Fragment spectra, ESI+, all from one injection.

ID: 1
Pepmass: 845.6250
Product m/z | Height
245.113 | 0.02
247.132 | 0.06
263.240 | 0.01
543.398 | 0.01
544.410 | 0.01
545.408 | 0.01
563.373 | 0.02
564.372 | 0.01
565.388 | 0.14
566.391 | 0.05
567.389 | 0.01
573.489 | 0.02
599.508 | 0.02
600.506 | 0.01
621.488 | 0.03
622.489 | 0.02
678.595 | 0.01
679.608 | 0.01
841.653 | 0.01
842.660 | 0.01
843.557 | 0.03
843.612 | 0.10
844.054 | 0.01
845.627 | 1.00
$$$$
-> C52H86NaO7+; most likely C52H86O7 as [M+Na]+. No structure assigned. Retention time: 778 s.

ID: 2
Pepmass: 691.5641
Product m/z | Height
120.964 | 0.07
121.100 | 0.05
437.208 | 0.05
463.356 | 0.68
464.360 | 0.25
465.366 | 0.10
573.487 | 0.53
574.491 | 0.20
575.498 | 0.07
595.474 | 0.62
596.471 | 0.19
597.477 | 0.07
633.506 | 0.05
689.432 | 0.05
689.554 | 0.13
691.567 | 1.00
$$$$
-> C44H76NaO4+; most likely C44H76O4 as [M+Na]+. No structure assigned. Retention time: 782 s.

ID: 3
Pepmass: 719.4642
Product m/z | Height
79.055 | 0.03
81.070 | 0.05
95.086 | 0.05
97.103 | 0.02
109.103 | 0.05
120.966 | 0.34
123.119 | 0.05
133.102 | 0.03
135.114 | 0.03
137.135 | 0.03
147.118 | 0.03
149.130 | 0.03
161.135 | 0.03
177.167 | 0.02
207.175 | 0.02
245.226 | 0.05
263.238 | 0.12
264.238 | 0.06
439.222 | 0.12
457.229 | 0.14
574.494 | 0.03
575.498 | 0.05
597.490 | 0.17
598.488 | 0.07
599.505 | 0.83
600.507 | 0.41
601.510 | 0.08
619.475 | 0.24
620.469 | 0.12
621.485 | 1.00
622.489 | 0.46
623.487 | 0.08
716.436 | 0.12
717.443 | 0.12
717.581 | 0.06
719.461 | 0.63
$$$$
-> C39H69NaO8P+; most likely C39H69O8P as [M+Na]+. No structure assigned. Retention time: 782 s.

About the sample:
Source given for the study: food metagenome
Mass spectrometer: maXis
Study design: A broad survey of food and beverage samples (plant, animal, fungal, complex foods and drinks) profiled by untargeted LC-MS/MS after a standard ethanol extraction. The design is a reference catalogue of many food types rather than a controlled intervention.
Extract: ethanol-water (19:1)
Material: Beans_dry_cooked_NS_as_to_type_and_as_to_fat_added_in_cooking
Setting: solid material, frozen
Method: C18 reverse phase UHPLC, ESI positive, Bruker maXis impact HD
Food category: food_source_plant
Study: GFOP - Food - Beverage - Data set 1
Keywords: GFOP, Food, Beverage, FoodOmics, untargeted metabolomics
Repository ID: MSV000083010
